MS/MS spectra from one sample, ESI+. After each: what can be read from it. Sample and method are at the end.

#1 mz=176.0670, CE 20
# strong, 15-100%
176.0681 [C5H10N3O4+ precursor] / 159.0778 / 130.0623 [C4H8N3O2+ loss of CH2O2] / 118.0874 / 113.0718 / 98.0354 [C3H4N3O+ loss of C2H6O3] / 88.0396 [C3H6NO2+ loss of C2H4N2O2] / 74.0243 [C2H4NO2+ loss of C3H6N2O2] / 70.0651 [C4H8N+ loss of CH2N2O4]
Best ion formula, uncertain: C5H10N3O4+. The call may need more than this one scan. Confidence 0.57. It comes off at 10.9 min.
Candidates for C5H9N3O4 [M+H]+, with the chance of each: 0.31 Guanidinosuccinate, N=C(N)NC(CC(=O)O)C(=O)O; 0.69 none of these

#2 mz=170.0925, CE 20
# strong, 15-100%
125.0716 [C6H9N2O+ loss of CH3NO] / 124.0878 [C6H10N3+ loss of CH2O2] / 97.0760 [C5H9N2+ loss of C2H3NO2] / 96.0683 / 95.0604 [C5H7N2+ loss of C2H5NO2] / 83.0603 [C4H7N2+ loss of C3H5NO2]
# weak, 0-15%
170.0930 [C7H12N3O2+ precursor] / 141.0419 / 125.0899 / 109.0769 [C6H9N2+ loss of CH3NO2]
[M+H]+ of C7H11N3O2; best candidate, uncertain: 3-methylhistidine, Cn1cncc1CC(N)C(=O)O. Class: Carboxylic acids and derivatives. Confidence 0.57. It comes off at 10.1 min.
Candidates for C7H11N3O2 [M+H]+, with the chance of each: 0.57 3-methylhistidine, Cn1cncc1CC(N)C(=O)O; 0.19 1-Methyl-L-histidine, Cn1cnc(CC(N)C(=O)O)c1; 0.24 none of these

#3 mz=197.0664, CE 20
# strong, 15-100%
145.0501 / 133.0500 [C5H9O4+ loss of CH2O2 + H2O] / 127.0396 / 125.0241 [C6H5O3+ loss of H8O4] / 117.0552 [C5H9O3+ loss of CH4O4] / 115.0389 [C5H7O3+ loss of CH6O4] / 97.0284 [C5H5O2+ loss of CH8O5] / 85.0285 [C4H5O2+ loss of C2H8O5] / 73.0284 [C3H5O2+ loss of C3H8O5] / 71.0125 [C3H3O2+ loss of C3H10O5] / 69.0335 [C4H5O+ loss of C2H8O6]
[M+H]+ of C6H12O7; probably Gluconic acid, O=C(O)C(O)C(O)C(O)C(O)CO or a near isomer. Class: Organooxygen compounds. Confidence 0.79. It comes off at 10.5 min.
Candidates for C6H12O7 [M+H]+, with the chance of each: 0.79 Gluconic acid, O=C(O)C(O)C(O)C(O)C(O)CO; 0.21 none of these

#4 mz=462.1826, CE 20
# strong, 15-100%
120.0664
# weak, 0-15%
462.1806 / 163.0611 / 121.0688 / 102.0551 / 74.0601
Formula candidates: C16H32NO14+ 0.65; C20H32NO9S+ 0.29. If C16H32NO14+: main product ions: 163.0611 C6H11O5+, 120.0664 C4H10NO3+, 102.0551 C4H8NO2+, 74.0601 C3H8NO+. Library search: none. It comes off at 10.0 min.

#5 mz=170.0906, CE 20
# strong, 15-100%
170.0932 [C7H12N3O2+ precursor] / 124.0879 [C6H10N3+ loss of CH2O2] / 109.0767 [C6H9N2+ loss of CH3NO2] / 96.0684 / 83.0606 [C4H7N2+ loss of C3H5NO2]
# weak, 0-15%
125.0900 / 125.0720 [C6H9N2O+ loss of CH3NO] / 97.0766 [C5H9N2+ loss of C2H3NO2] / 95.0606 [C5H7N2+ loss of C2H5NO2] / 81.0451 [C4H5N2+ loss of C3H7NO2]
C7H12N3O2+; most likely C7H11N3O2 as [M+H]+. No structure assigned. Confidence 0.87. It comes off at 11.4 min.
Candidates for C7H11N3O2 [M+H]+, with the chance of each: 0.28 1-Methyl-L-histidine, Cn1cnc(CC(N)C(=O)O)c1; 0.05 3-methylhistidine, Cn1cncc1CC(N)C(=O)O; 0.03 alpha-Methylhistidine, CC(N)(Cc1cnc[nH]1)C(=O)O; 0.64 none of these

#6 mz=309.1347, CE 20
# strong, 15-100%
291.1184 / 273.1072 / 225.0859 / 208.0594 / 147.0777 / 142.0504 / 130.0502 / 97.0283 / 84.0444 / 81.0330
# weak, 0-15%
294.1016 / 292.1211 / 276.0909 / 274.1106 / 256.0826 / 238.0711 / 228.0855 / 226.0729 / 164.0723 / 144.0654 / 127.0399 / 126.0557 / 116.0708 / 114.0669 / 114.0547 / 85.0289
Low-mass fragments fit 142.0504 C6H8NO3+, 116.0708 C5H10NO2+, 85.0289 C4H5O2+. No confident formula. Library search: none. It comes off at 10.9 min.

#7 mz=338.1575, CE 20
# strong, 15-100%
338.1582 [C12H24N3O8+ precursor] / 320.1446 [C12H22N3O7+ loss of H2O] / 302.1330 [C12H20N3O6+ loss of 2 H2O] / 254.1138 [C11H16N3O4+ loss of CH8O4] / 237.0866 [C11H13N2O4+ loss of CH11NO4]
C12H24N3O8+; most likely C12H23N3O8 as [M+H]+. No structure assigned. A better scan would help confirm this. Confidence 0.93. It comes off at 11.0 min.
Candidates for C12H23N3O8 [M+H]+, with the chance of each: 0.11 NC(=O)NCCCC(NCC(=O)C(O)C(O)C(O)CO)C(=O)O (in silico); 0.03 NC(=O)NCCCC(NCC1(O)OC(CO)C(O)C1O)C(=O)O (in silico); 0.86 none of these

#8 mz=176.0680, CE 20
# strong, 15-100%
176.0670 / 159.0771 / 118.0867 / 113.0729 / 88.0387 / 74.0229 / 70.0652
Low-mass fragments fit 88.0387 C3H6NO2+, 74.0229 C2H4NO2+, 70.0652 C4H8N+. No confident formula. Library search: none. The spectrum may be mixed. It comes off at 10.9 min.

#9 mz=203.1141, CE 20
# strong, 15-100%
203.1146 [C7H15N4O3+ precursor] / 175.1199 [C6H15N4O2+ loss of CO] / 144.0661 [C6H10NO3+ loss of CH5N3] / 98.0597 [C5H8NO+ loss of C2H7N3O2] / 85.0283 [C4H5O2+ loss of C3H10N4O] / 70.0653 [C4H8N+ loss of C3H7N3O3]
Best ion formula, uncertain: C7H15N4O3+. Class: Carboxylic acids and derivatives. Confidence 0.58. It comes off at 10.1 min.

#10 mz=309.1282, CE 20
# strong, 15-100%
223.1077 / 147.0777 [C5H11N2O3+ loss of C6H10O5] / 130.0502 [C5H8NO3+ loss of C6H13NO5] / 126.0546 [C6H8NO2+ loss of C5H13NO6] / 84.0446 [C4H6NO+]
C11H21N2O8+; most likely C11H20N2O8 as [M+H]+. No structure assigned. Class: Carboxylic acids and derivatives. A better scan would help confirm this. Confidence 0.91. It comes off at 10.4 min.
Candidates for C11H20N2O8 [M+H]+, with the chance of each: 0.11 NC(=O)CCC(NCC1(O)OCC(O)C(O)C1O)C(=O)O; 0.09 NC(=O)CCC(NCC(=O)C(O)C(O)C(O)CO)C(=O)O; 0.08 NC(=O)CCC(NC(C=O)C(O)C(O)C(O)CO)C(=O)O (in silico); 0.05 NC(=O)CCC(NC1OC(CO)C(O)C(O)C1O)C(=O)O; 0.67 none of these

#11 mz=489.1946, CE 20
# strong, 15-100%
147.0773 [C8H12NaO+] / 130.0504
# weak, 0-15%
148.0807
Best ion formula, uncertain: C20H34NaO12+. The call may need more than this one scan. Confidence 0.58. It comes off at 10.1 min.

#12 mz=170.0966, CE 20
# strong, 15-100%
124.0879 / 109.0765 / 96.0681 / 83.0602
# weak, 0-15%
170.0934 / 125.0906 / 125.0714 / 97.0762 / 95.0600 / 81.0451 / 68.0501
Low-mass fragments fit 68.0501 C4H6N+. No confident formula. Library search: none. It comes off at 11.4 min.

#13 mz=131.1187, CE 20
# strong, 15-100%
114.0913 [C6H12NO+ loss of NH3] / 90.0549 / 86.0604 [C4H8NO+ loss of C2H7N] / 72.0804 [C4H10N+ loss of C2H5NO]
C6H15N2O+; most likely C6H14N2O as [M+H]+. No structure assigned. Confidence 0.92. It comes off at 10.0 min.
Candidates for C6H14N2O [M+H]+, with the chance of each: 0.38 N-acetylputrescine, CC(=O)NCCCCN; 0.08 1-(4-aminobutylamino)ethenol, C=C(O)NCCCCN; 0.07 N-(2-aminoethyl)-N-ethylacetamide, CCN(CCN)C(C)=O; 0.47 none of these

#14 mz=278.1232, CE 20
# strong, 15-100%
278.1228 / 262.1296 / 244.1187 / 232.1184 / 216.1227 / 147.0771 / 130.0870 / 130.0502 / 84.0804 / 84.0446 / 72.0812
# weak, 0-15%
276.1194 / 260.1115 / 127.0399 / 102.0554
Precursor loses H2O to 260.1115, CH2O2 to 232.1184. Low-mass fragments fit 102.0554 C4H8NO2+, 84.0804 C5H10N+, 72.0812 C4H10N+. No confident formula. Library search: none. It comes off at 10.8 min.

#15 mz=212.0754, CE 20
# strong, 15-100%
179.0571 / 133.0506 [C5H9O4+ loss of CH5NO3] / 115.0390 [C5H7O3+ loss of CH7NO4] / 97.0279 [C5H5O2+ loss of CH9NO5] / 85.0281 [C4H5O2+ loss of C2H9NO5] / 73.0283 [C3H5O2+ loss of C3H9NO5]
# weak, 0-15%
125.0248 / 69.0346 [C4H5O+ loss of C2H9NO6]
Best ion formula, uncertain: C6H14NO7+. Confidence 0.69. It comes off at 11.1 min.

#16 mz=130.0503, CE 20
# strong, 15-100%
114.0924 / 84.0443 [C4H6NO+ loss of CH2O2] / 72.0808
# weak, 0-15%
130.0510 [C5H8NO3+ precursor] / 90.0552 / 86.0970 / 72.0448 [C3H6NO+ loss of C2H2O2]
Best ion formula, uncertain: C5H8NO3+. Confidence 0.84. It comes off at 10.1 min.
Candidates, with the chance of each: 0.30 glutamic acid, NC(CCC(=O)O)C(=O)O as [M+H-H2O]+; 0.04 4-hydroxy-2,3-dihydro-1H-pyrrole-2-carboxylic acid, O=C(O)C1CC(O)=CN1 as [M+H]+; 0.66 none of these

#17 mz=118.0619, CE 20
# strong, 15-100%
118.0609 [C3H8N3O2+ precursor] / 101.0348 [C3H5N2O2+ loss of NH3] / 76.0393 [C2H6NO2+ loss of CH2N2] / 74.0600 / 72.0563
C3H8N3O2+; most likely C3H7N3O2 as [M+H]+. No structure assigned. Class: Carboxylic acids and derivatives. Confidence 1.00. It comes off at 10.2 min.

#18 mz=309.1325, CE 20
# strong, 15-100%
309.1286 [C11H21N2O8+ precursor] / 294.1003 / 291.1185 [C11H19N2O7+ loss of H2O] / 273.1074 [C11H17N2O6+ loss of 2 H2O] / 225.0875 [C10H13N2O4+ loss of CH8O4] / 208.0607 [C10H10NO4+ loss of CH11NO4] / 130.0505 [C5H8NO3+ loss of C6H13NO5] / 114.0557 [C5H8NO2+ loss of C6H13NO6] / 97.0284 [C5H5O2+] / 81.0335 [C5H5O+]
# weak, 0-15%
276.0908 / 274.1132 / 256.0838 [C11H14NO6+ loss of 2 H2O + NH3] / 238.0724 [C11H12NO5+ loss of H9NO3] / 226.0721 [C10H12NO5+ loss of CH9NO3] / 209.0928 [C10H13N2O3+ loss of CH8O5] / 192.0657 [C10H10NO3+ loss of CH11NO5] / 180.0641 / 164.0729 / 147.0770 [C5H11N2O3+ loss of C6H10O5] / 142.0517 [C6H8NO3+ loss of C5H13NO5] / 127.0389 [C6H7O3+ loss of C5H14N2O5] / 126.0560 [C6H8NO2+ loss of C5H13NO6] / 116.0705 [C5H10NO2+ loss of C6H11NO6] / 114.0665 / 101.0708 [C4H9N2O+] / 85.0280 [C4H5O2+] / 84.0444 [C4H6NO+]
C11H21N2O8+; most likely C11H20N2O8 as [M+H]+. No structure assigned. Confidence 0.74. It comes off at 10.7 min.

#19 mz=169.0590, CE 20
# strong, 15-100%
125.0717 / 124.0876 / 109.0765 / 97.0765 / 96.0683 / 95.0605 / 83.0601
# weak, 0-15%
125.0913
The ion is C5H10N2NaO3+. This ion alone may not settle the call. It comes off at 10.2 min.

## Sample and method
Organism: Homo sapiens
Mass spectrometer: Bruker Impact II QqTOF
Material: serum
Clinical group: decompensated NAFLD-related cirrhosis
Method: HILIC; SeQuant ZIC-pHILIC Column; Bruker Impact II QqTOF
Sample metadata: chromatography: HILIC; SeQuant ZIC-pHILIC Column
Study: Cirrhosis-related metabolomics study
